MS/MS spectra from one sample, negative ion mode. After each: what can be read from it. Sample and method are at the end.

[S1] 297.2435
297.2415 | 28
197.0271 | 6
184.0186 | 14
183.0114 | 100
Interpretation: Ion formula C18H33O3-; adduct and structure open. The spectrum may be mixed. RT = 755 s Energy setting: 40.

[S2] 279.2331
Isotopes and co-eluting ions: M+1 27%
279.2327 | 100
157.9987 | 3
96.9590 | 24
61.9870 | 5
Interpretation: Best ion formula, uncertain: C18H31O2-. RT = 755 s Energy setting: 40.

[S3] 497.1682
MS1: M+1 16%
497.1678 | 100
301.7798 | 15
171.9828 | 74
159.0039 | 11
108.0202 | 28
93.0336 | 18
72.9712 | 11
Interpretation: C24H33O7S2-; most likely C24H34O7S2 as [M-H]-. No structure assigned. Likely class: Benzene and substituted derivatives. This scan alone may not settle the call. RT = 755 s Energy setting: 40.
Structure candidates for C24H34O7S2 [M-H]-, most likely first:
  4-dodecyl-2-(4-sulfophenoxy)benzenesulfonic acid, CCCCCCCCCCCCc1ccc(S(=O)(=O)O)c(Oc2ccc(S(=O)(=O)O)cc2)c1: 0.08
  2-dodecyl-4-(4-sulfophenoxy)benzenesulfonic acid, CCCCCCCCCCCCc1cc(Oc2ccc(S(=O)(=O)O)cc2)ccc1S(=O)(=O)O: 0.04
  not listed: 0.88
Peaks:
  m/z 497.1678 C24H33O7S2- precursor
  m/z 171.9828 C6H4O4S-•
  m/z 93.0336 C6H5O-

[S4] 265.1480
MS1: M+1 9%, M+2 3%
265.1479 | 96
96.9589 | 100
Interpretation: Ion formula C12H25O4S-; adduct and structure open. This scan alone may not settle the call. RT = 756 s Energy setting: 40.

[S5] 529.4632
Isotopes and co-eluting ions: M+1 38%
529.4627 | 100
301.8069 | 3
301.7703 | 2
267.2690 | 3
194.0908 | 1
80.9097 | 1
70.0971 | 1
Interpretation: C35H61O3-; most likely C35H62O3 as [M-H]-. No structure assigned. RT = 756 s Energy setting: 40.

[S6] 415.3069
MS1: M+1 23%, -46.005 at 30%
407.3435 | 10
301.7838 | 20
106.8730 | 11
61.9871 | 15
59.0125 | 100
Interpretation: Best ion formula, uncertain: C23H43O6-. This scan alone may not settle the call. RT = 756 s Energy setting: 40.

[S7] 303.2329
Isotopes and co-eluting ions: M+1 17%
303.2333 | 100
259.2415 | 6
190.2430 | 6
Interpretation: Ion formula C20H31O2-; adduct and structure open. This scan alone may not settle the call. RT = 756 s Energy setting: 40.

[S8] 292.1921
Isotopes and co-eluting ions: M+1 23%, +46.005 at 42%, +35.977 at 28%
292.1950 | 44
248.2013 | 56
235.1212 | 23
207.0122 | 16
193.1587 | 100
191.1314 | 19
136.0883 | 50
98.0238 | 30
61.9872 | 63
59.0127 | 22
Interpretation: Precursor loses CO2 to 248.2013. No formula scored well. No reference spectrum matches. RT = 757 s Energy setting: 40.

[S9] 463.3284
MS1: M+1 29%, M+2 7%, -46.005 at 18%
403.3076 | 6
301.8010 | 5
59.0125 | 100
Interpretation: Best ion formula, uncertain: C24H47O8-. This scan alone may not settle the call. RT = 757 s Energy setting: 40.

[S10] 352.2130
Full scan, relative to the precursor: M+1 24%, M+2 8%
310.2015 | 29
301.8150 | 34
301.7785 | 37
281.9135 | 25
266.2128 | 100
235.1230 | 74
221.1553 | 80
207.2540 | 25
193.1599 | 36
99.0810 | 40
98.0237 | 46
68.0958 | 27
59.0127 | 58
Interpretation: Precursor loses C2H2O to 310.2015, C3H2O3 to 266.2128. No formula scored well. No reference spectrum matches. RT = 757 s Energy setting: 40.

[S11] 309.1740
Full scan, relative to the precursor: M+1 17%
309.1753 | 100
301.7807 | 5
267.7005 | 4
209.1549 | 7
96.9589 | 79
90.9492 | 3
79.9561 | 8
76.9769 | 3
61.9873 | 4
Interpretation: Ion formula C14H29O5S-; adduct and structure open. This scan alone may not settle the call. RT = 757 s Energy setting: 40.

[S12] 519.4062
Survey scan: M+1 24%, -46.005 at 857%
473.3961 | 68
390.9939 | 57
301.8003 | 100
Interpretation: Best ion formula, uncertain: C32H55O5-. This scan alone may not settle the call. RT = 757 s Energy setting: 40.

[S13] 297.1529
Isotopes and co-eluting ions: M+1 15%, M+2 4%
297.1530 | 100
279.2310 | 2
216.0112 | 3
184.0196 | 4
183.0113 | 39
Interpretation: Best ion formula, uncertain: C16H25O3S-. This scan alone may not settle the call. RT = 758 s Energy setting: 40.
Structure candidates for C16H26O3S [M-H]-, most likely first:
  C10-LAS, CCCCCCC(CCC)c1ccc(S(=O)(=O)O)cc1: 0.28
  4-decan-3-ylbenzenesulfonic acid, CCCCCCCC(CC)c1ccc(S(=O)(=O)O)cc1: 0.09
  not listed: 0.63
Peaks:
  m/z 297.1530 C16H25O3S- precursor
  m/z 184.0196 C8H8O3S-•
  m/z 183.0113 C8H7O3S- loss of C8H18

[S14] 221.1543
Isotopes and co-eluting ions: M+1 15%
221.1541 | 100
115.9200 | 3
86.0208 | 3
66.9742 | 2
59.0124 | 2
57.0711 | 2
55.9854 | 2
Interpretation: Best ion formula, uncertain: C14H21O2-. This scan alone may not settle the call. RT = 758 s Energy setting: 40.

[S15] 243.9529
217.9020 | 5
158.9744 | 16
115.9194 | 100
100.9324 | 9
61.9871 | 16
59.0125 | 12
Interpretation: Likely inorganic or metal-containing ion. RT = 758 s Energy setting: 40.

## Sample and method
Organism: Homo sapiens; Rickettsia parkeri
Instrument: Thermo Q Exactive HF hybrid Orbitrap
Preparation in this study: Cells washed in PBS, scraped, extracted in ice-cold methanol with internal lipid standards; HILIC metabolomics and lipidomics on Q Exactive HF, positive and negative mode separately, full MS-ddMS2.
Treatment: Rickettsia parkeri infection
Time: 4 days
Strain: A549
Material: A549 cells
Dataset: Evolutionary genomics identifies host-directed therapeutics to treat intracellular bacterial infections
